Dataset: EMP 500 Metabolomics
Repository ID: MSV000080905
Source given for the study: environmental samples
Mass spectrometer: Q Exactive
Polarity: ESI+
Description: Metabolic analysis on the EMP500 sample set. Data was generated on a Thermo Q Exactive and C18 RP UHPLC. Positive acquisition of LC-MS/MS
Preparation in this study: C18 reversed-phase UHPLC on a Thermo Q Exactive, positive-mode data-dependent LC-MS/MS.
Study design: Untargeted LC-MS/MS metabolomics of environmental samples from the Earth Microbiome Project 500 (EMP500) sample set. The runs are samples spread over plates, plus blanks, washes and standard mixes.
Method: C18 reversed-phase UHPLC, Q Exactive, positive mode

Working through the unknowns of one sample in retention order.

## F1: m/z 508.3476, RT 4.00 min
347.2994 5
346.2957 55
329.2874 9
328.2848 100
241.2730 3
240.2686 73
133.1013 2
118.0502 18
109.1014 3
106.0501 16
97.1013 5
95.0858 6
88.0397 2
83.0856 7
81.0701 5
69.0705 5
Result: Tentatively the lipid HexCer 19:0;O3 (C25H49NO9, [M+H]+).
Fragment ions: 346.2957: C19H40NO4+; 328.2848: C19H38NO3+; 240.2686: C16H34N+; 118.0502: C4H8NO3+; 106.0501: C3H8NO3+; 97.1013: C7H13+; 95.0858: C7H11+; 83.0856: C6H11+; 81.0701: C6H9+; 69.0705: C5H9+

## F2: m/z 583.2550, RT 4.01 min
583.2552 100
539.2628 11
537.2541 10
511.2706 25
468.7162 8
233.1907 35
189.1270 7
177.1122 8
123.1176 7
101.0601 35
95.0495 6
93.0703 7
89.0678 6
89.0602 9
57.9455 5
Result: Tentative composition C27H44NaO10S+. This ion alone may not settle the call.
Fragment ions: 583.2552: C27H44NaO10S+ precursor; 539.2628: C26H44NaO8S+; 233.1907: C16H25O+; 189.1270: C13H17O+; 177.1122: C8H17O4+; 123.1176: C9H15+; 101.0601: C5H9O2+; 95.0495: C6H7O+; 93.0703: C7H9+; 89.0602: C4H9O2+

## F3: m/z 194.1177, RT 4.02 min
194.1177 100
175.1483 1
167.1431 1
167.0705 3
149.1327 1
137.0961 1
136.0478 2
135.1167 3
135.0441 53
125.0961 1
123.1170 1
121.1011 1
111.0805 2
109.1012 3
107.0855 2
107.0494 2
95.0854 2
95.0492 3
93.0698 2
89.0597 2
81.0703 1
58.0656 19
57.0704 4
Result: Likely formula C11H16NO2 ([M]+, ion C11H16NO2+).
Fragment ions: 194.1177: C11H16NO2+ precursor; 135.1167: C10H15+; 135.0441: C8H7O2+; 109.1012: C8H13+; 107.0494: C7H7O+; 95.0492: C6H7O+; 58.0656: C3H8N+; 57.0704: C4H9+
Candidates for C11H16NO2 [M]+, with the chance of each: (4-carboxyphenyl)methyl-trimethylazanium, C[N+](C)(C)Cc1ccc(C(=O)O)cc1, p=0.46; something else, p=0.54

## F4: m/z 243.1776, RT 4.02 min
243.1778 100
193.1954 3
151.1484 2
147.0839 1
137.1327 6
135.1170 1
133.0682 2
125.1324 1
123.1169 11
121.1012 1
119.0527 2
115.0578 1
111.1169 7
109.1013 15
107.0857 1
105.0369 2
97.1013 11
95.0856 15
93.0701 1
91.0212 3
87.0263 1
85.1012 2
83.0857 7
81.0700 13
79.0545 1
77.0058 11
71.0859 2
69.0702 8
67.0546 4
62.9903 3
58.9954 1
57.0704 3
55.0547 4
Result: Likely formula C14H26OS ([M+H]+, ion C14H27OS+). A better scan would help confirm this.
Fragment ions: 243.1778: C14H27OS+ precursor; 193.1954: C14H25+; 151.1484: C11H19+; 147.0839: C7H15OS+; 137.1327: C10H17+; 135.1170: C10H15+; 133.0682: C6H13OS+; 123.1169: C9H15+; 121.1012: C9H13+; 119.0527: C5H11OS+; 115.0578: C6H11S+; 111.1169: C8H15+; 109.1013: C8H13+; 107.0857: C8H11+; 105.0369: C4H9OS+; 97.1013: C7H13+; 95.0856: C7H11+; 93.0701: C7H9+; 91.0212: C3H7OS+; 87.0263: C4H7S+; 85.1012: C6H13+; 83.0857: C6H11+; 81.0700: C6H9+; 77.0058: C2H5OS+; 71.0859: C5H11+; 69.0702: C5H9+; 67.0546: C5H7+; 62.9903: CH3OS+; 58.9954: C2H3S+; 57.0704: C4H9+; 55.0547: C4H7+

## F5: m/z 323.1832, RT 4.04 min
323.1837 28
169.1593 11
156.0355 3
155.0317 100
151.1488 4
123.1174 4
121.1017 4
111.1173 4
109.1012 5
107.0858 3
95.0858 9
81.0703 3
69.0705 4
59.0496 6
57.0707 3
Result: Tentative composition C16H28NaO5+.
Fragment ions: 323.1837: C16H28NaO5+ precursor; 169.1593: C11H21O+; 155.0317: C5H8NaO4+; 151.1488: C11H19+; 121.1017: C9H13+; 111.1173: C8H15+; 109.1012: C8H13+; 95.0858: C7H11+; 59.0496: C3H7O+

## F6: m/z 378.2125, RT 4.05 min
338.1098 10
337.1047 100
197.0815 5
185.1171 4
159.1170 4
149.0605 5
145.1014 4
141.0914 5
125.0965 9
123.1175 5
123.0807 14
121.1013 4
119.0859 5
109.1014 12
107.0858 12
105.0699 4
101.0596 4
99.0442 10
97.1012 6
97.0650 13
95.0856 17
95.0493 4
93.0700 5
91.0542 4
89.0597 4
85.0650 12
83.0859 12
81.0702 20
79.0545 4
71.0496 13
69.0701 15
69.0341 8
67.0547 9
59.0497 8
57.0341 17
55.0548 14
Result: Tentative composition C17H32NO8+. The call may need more than this one scan.
Fragment ions: 197.0815: C10H13O4+; 159.1170: C12H15+; 149.0605: C9H9O2+; 141.0914: C8H13O2+; 125.0965: C8H13O+; 123.1175: C9H15+; 123.0807: C8H11O+; 119.0859: C9H11+; 109.1014: C8H13+; 107.0858: C8H11+; 105.0699: C8H9+; 101.0596: C5H9O2+; 99.0442: C5H7O2+; 97.1012: C7H13+; 97.0650: C6H9O+; 95.0856: C7H11+; 95.0493: C6H7O+; 93.0700: C7H9+; 91.0542: C7H7+; 85.0650: C5H9O+; 83.0859: C6H11+; 81.0702: C6H9+; 79.0545: C6H7+; 71.0496: C4H7O+; 69.0701: C5H9+; 69.0341: C4H5O+; 67.0547: C5H7+; 59.0497: C3H7O+; 57.0341: C3H5O+; 55.0548: C4H7+

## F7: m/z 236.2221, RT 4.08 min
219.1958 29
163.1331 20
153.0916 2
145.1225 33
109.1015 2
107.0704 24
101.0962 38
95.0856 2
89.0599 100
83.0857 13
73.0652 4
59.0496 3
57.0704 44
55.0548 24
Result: Likely 1-[2-(2-butoxyethoxy)ethoxy]butane, CCCCOCCOCCOCCCC (C12H26O3, [M+NH4]+).
Fragment ions: 219.1958: C12H27O3+; 163.1331: C8H19O3+; 107.0704: C4H11O3+; 101.0962: C6H13O+; 83.0857: C6H11+; 57.0704: C4H9+; 55.0548: C4H7+
Candidates for C12H26O3 [M+NH4]+, with the chance of each: 1-[2-(2-butoxyethoxy)ethoxy]butane, CCCCOCCOCCOCCCC, p=0.76; something else, p=0.24

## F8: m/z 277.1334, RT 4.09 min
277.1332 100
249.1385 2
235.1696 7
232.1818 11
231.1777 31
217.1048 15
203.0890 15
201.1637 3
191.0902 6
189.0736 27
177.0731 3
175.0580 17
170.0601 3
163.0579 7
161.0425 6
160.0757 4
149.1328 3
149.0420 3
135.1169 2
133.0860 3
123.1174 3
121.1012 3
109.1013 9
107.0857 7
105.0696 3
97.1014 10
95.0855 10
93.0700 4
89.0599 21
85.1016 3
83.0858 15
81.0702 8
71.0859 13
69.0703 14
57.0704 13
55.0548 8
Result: Tentative composition C18H17N2O+. This ion alone may not settle the call.

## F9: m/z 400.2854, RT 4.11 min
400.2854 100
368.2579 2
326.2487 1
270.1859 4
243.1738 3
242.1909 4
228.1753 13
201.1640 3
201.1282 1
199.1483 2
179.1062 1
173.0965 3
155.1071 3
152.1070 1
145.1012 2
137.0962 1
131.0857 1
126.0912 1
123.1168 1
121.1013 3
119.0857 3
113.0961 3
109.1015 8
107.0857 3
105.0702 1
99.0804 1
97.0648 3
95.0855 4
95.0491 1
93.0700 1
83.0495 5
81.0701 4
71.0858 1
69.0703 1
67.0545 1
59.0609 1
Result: Tentative composition C25H38NO3+.
Fragment ions: 400.2854: C25H38NO3+ precursor; 368.2579: C24H34NO2+; 326.2487: C22H32NO+; 270.1859: C18H24NO+; 243.1738: C17H23O+; 242.1909: C17H24N+; 228.1753: C16H22N+; 201.1640: C15H21+; 201.1282: C14H17O+; 199.1483: C15H19+; 179.1062: C11H15O2+; 173.0965: C12H13O+; 155.1071: C9H15O2+; 152.1070: C9H14NO+; 145.1012: C11H13+; 137.0962: C9H13O+; 131.0857: C10H11+; 126.0912: C7H12NO+; 123.1168: C9H15+; 121.1013: C9H13+; 119.0857: C9H11+; 113.0961: C7H13O+; 109.1015: C8H13+; 107.0857: C8H11+; 105.0702: C8H9+; 99.0804: C6H11O+; 97.0648: C6H9O+; 95.0855: C7H11+; 95.0491: C6H7O+; 93.0700: C7H9+; 83.0495: C5H7O+; 81.0701: C6H9+; 71.0858: C5H11+; 69.0703: C5H9+; 67.0545: C5H7+

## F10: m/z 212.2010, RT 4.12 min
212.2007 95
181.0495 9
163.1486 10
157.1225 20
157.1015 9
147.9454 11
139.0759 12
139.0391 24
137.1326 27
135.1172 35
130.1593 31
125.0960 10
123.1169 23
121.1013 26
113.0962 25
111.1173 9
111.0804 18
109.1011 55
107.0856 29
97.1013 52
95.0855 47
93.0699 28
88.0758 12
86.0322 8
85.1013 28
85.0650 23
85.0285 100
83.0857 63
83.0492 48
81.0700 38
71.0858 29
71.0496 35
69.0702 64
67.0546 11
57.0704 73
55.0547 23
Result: The ion is C13H26NO+.
Fragment ions: 212.2007: C13H26NO+ precursor; 163.1486: C12H19+; 137.1326: C10H17+; 135.1172: C10H15+; 125.0960: C8H13O+; 123.1169: C9H15+; 113.0962: C7H13O+; 111.1173: C8H15+; 111.0804: C7H11O+; 109.1011: C8H13+; 107.0856: C8H11+; 97.1013: C7H13+; 95.0855: C7H11+; 93.0699: C7H9+; 85.1013: C6H13+; 85.0650: C5H9O+; 83.0857: C6H11+; 83.0492: C5H7O+; 81.0700: C6H9+; 71.0858: C5H11+; 71.0496: C4H7O+; 69.0702: C5H9+; 67.0546: C5H7+; 57.0704: C4H9+; 55.0547: C4H7+

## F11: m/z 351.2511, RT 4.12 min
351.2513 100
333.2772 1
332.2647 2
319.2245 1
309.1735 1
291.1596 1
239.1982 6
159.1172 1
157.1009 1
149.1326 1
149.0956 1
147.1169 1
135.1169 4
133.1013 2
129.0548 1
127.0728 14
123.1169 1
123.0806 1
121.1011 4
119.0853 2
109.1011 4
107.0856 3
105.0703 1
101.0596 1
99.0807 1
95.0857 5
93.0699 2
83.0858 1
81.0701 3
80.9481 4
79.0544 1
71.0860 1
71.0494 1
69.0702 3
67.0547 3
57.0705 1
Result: Fragments with one fitting formula: 149.1326 C11H17+, 147.1169 C11H15+, 135.1169 C10H15+, 133.1013 C10H13+, 123.1169 C9H15+, 121.1011 C9H13+, 119.0853 C9H11+, 109.1011 C8H13+, 107.0856 C8H11+, 105.0703 C8H9+, 99.0807 C6H11O+, 95.0857 C7H11+, 93.0699 C7H9+, 83.0858 C6H11+, 81.0701 C6H9+, 79.0544 C6H7+, 71.0860 C5H11+, 71.0494 C4H7O+, 69.0702 C5H9+, 67.0547 C5H7+, 57.0705 C4H9+.

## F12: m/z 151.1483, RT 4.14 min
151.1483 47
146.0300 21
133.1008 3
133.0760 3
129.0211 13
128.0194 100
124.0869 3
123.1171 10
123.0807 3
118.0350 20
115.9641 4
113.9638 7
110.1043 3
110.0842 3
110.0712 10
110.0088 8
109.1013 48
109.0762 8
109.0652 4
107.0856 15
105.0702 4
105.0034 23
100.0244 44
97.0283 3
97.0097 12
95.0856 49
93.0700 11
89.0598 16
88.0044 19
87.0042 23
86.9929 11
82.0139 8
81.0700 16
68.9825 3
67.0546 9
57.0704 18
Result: The ion is C11H19+. Some main peaks are unassigned, so the spectrum may be mixed.

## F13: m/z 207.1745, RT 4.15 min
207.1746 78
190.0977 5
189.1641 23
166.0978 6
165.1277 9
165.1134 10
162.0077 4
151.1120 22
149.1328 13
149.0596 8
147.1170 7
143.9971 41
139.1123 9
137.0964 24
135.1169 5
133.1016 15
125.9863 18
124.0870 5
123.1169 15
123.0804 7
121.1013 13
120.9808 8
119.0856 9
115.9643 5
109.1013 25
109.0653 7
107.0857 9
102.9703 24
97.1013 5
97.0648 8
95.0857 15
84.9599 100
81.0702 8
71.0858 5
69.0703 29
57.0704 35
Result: The ion is C14H23O+.
Fragment ions: 207.1746: C14H23O+ precursor; 189.1641: C14H21+; 165.1277: C11H17O+; 151.1120: C10H15O+; 149.1328: C11H17+; 147.1170: C11H15+; 139.1123: C9H15O+; 137.0964: C9H13O+; 135.1169: C10H15+; 133.1016: C10H13+; 123.1169: C9H15+; 123.0804: C8H11O+; 121.1013: C9H13+; 119.0856: C9H11+; 109.1013: C8H13+; 109.0653: C7H9O+; 107.0857: C8H11+; 97.1013: C7H13+; 97.0648: C6H9O+; 95.0857: C7H11+; 81.0702: C6H9+; 71.0858: C5H11+; 69.0703: C5H9+; 57.0704: C4H9+

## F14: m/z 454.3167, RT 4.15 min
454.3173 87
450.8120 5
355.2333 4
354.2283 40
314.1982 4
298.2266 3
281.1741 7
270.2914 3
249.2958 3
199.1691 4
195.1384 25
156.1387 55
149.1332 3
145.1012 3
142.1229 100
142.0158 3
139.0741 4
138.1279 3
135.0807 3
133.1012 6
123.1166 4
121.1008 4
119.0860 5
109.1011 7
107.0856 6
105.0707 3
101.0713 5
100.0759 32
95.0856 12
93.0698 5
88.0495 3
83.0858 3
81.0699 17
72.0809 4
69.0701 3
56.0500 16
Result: Likely formula C25H43NO6 ([M+H]+, ion C25H44NO6+).
Fragment ions: 454.3173: C25H44NO6+ precursor; 354.2283: C19H32NO5+; 281.1741: C16H25O4+; 195.1384: C12H19O2+; 156.1387: C9H18NO+; 142.1229: C8H16NO+; 133.1012: C10H13+; 121.1008: C9H13+; 119.0860: C9H11+; 109.1011: C8H13+; 107.0856: C8H11+; 100.0759: C5H10NO+; 95.0856: C7H11+; 93.0698: C7H9+; 81.0699: C6H9+; 56.0500: C3H6N+

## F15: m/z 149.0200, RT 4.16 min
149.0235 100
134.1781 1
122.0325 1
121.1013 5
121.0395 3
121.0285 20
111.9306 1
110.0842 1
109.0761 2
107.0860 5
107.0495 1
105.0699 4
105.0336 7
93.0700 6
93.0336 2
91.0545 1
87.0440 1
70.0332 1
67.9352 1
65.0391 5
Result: Fragments with one fitting formula: 65.0391 C5H5+.

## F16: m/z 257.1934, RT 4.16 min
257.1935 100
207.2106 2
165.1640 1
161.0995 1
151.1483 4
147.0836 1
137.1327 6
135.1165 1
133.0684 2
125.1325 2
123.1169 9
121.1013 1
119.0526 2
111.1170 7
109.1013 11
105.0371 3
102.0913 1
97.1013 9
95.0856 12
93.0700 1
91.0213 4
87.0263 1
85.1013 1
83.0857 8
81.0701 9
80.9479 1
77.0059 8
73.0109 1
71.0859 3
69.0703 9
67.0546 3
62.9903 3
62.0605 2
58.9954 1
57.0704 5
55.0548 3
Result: Fragments with one fitting formula: 165.1640 C12H21+, 151.1483 C11H19+, 137.1327 C10H17+, 125.1325 C9H17+, 123.1169 C9H15+, 111.1170 C8H15+, 109.1013 C8H13+, 97.1013 C7H13+, 95.0856 C7H11+, 85.1013 C6H13+, 83.0857 C6H11+, 81.0701 C6H9+, 71.0859 C5H11+, 69.0703 C5H9+, 67.0546 C5H7+, 62.0605 C2H8NO+, 57.0704 C4H9+, 55.0548 C4H7+.
